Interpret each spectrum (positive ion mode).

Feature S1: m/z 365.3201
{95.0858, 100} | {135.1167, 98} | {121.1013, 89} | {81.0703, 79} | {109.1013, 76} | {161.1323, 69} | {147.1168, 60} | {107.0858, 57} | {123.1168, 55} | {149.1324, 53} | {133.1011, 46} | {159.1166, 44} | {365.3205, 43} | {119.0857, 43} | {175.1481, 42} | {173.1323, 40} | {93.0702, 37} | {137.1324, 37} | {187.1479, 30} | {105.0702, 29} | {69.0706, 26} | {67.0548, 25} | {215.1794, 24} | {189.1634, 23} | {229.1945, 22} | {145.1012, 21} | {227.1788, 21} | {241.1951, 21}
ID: Low-mass fragments fit 173.1323 C13H17+, 161.1323 C12H17+, 159.1166 C12H15+, 149.1324 C11H17+, 147.1168 C11H15+, 145.1012 C11H13+, 137.1324 C10H17+, 119.0857 C9H11+, 109.1013 C8H13+, 107.0858 C8H11+, 105.0702 C8H9+, 95.0858 C7H11+, 93.0702 C7H9+, 81.0703 C6H9+, 69.0706 C5H9+, 67.0548 C5H7+. No formula scored well. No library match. Elutes at 6.3 min.

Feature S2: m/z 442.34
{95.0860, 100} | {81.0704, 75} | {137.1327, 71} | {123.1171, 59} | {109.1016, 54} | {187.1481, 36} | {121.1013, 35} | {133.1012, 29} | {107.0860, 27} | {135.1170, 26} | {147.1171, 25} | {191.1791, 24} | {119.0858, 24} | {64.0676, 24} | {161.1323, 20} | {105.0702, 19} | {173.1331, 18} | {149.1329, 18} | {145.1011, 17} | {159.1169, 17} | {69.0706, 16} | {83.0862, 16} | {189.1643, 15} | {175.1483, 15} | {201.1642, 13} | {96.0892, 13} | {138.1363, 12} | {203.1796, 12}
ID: Likely formula C29H44O3 ([M+H]+, ion C29H45O3+). The selected precursor is its M+1 isotope peak. Estimated probability 0.76. Elutes at 6.4 min.

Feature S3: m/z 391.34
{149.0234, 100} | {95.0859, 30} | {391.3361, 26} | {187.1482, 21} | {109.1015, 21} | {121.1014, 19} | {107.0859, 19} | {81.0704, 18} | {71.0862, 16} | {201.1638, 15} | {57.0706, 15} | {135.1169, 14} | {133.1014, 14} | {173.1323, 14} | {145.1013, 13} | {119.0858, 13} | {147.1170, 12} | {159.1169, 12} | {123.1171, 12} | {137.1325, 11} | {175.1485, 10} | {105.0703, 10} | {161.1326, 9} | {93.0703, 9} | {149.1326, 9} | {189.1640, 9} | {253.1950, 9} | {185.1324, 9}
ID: Low-mass fragments fit 173.1323 C13H17+, 161.1326 C12H17+, 159.1169 C12H15+, 149.1326 C11H17+, 147.1170 C11H15+, 145.1013 C11H13+, 137.1325 C10H17+, 119.0858 C9H11+, 109.1015 C8H13+, 107.0859 C8H11+, 105.0703 C8H9+, 95.0859 C7H11+, 93.0703 C7H9+, 81.0704 C6H9+, 71.0862 C5H11+, 57.0706 C4H9+. No formula scored well. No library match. Elutes at 6.4 min.

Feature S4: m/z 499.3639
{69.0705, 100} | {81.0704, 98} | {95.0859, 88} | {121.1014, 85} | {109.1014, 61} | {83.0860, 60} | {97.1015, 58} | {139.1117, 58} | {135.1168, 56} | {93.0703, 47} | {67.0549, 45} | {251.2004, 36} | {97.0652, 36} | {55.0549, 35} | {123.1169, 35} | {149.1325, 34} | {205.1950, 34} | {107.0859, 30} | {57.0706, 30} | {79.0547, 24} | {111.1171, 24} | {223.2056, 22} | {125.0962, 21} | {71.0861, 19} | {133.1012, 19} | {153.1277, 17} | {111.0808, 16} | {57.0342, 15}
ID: Low-mass fragments fit 153.1277 C10H17O+, 149.1325 C11H17+, 125.0962 C8H13O+, 111.1171 C8H15+, 111.0808 C7H11O+, 109.1014 C8H13+, 107.0859 C8H11+, 97.1015 C7H13+, 97.0652 C6H9O+, 95.0859 C7H11+, 93.0703 C7H9+, 83.0860 C6H11+, 81.0704 C6H9+, 79.0547 C6H7+, 71.0861 C5H11+, 69.0705 C5H9+, 67.0549 C5H7+, 57.0706 C4H9+, 57.0342 C3H5O+, 55.0549 C4H7+. No formula scored well. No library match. Elutes at 6.4 min.

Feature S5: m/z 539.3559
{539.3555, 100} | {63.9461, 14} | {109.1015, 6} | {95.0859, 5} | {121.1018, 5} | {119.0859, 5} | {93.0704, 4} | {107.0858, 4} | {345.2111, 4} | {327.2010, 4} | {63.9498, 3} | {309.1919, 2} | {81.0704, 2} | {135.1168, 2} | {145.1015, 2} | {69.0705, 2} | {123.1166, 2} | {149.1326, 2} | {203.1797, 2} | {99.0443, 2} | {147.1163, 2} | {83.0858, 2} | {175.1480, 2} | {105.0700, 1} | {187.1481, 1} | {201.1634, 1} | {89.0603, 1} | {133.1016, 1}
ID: Low-mass fragments fit 149.1326 C11H17+, 145.1015 C11H13+, 119.0859 C9H11+, 109.1015 C8H13+, 107.0858 C8H11+, 105.0700 C8H9+, 99.0443 C5H7O2+, 95.0859 C7H11+, 93.0704 C7H9+, 89.0603 C4H9O2+, 83.0858 C6H11+, 81.0704 C6H9+, 69.0705 C5H9+. No formula scored well. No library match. Elutes at 6.4 min.

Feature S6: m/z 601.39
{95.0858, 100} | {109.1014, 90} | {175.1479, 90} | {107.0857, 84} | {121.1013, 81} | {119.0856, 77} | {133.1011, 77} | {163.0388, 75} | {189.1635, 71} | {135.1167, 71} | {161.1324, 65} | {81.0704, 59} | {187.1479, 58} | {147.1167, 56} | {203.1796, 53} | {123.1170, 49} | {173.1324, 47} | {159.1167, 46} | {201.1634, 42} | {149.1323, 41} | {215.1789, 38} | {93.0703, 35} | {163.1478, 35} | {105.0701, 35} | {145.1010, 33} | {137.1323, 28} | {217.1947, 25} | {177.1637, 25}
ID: Low-mass fragments fit 173.1324 C13H17+, 163.1478 C12H19+, 161.1324 C12H17+, 159.1167 C12H15+, 149.1323 C11H17+, 147.1167 C11H15+, 145.1010 C11H13+, 137.1323 C10H17+, 119.0856 C9H11+, 109.1014 C8H13+, 107.0857 C8H11+, 105.0701 C8H9+, 95.0858 C7H11+, 93.0703 C7H9+, 81.0704 C6H9+. No formula scored well. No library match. Elutes at 6.3 min.

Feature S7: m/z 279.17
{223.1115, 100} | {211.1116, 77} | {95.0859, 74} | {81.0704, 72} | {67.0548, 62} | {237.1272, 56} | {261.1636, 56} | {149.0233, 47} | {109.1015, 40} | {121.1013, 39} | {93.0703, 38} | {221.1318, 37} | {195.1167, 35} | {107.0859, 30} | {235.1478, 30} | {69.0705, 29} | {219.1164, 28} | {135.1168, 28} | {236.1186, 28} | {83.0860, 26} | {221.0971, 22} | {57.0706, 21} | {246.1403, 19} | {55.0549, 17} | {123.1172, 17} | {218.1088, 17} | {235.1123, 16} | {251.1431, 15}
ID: Low-mass fragments fit 109.1015 C8H13+, 107.0859 C8H11+, 95.0859 C7H11+, 93.0703 C7H9+, 83.0860 C6H11+, 81.0704 C6H9+, 69.0705 C5H9+, 67.0548 C5H7+, 57.0706 C4H9+, 55.0549 C4H7+. No formula scored well. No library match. Elutes at 6.4 min.

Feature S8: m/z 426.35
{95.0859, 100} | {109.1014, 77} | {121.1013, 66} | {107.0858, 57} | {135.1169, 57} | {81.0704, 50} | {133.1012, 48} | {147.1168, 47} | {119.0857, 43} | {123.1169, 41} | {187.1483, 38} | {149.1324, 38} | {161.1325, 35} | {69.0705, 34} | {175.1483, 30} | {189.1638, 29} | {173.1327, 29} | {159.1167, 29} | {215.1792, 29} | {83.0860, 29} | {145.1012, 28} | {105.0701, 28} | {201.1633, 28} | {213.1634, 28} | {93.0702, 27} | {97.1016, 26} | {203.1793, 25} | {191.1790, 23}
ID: Low-mass fragments fit 173.1327 C13H17+, 161.1325 C12H17+, 159.1167 C12H15+, 149.1324 C11H17+, 147.1168 C11H15+, 145.1012 C11H13+, 119.0857 C9H11+, 109.1014 C8H13+, 107.0858 C8H11+, 105.0701 C8H9+, 97.1016 C7H13+, 95.0859 C7H11+, 93.0702 C7H9+, 83.0860 C6H11+, 81.0704 C6H9+, 69.0705 C5H9+. No formula scored well. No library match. Elutes at 6.4 min.

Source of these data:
Organism or sample type: Euphorbiaceae
Instrument: Q-Exactive Plus
Preparation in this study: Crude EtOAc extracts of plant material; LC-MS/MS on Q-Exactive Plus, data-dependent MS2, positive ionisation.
Material: plant crude extract
Setting: New Caledonia
Method: Q-Exactive Plus, ddMS2, positive mode
Extract: ethyl acetate
Data set: New Caledonian Euphorbiaceae part2
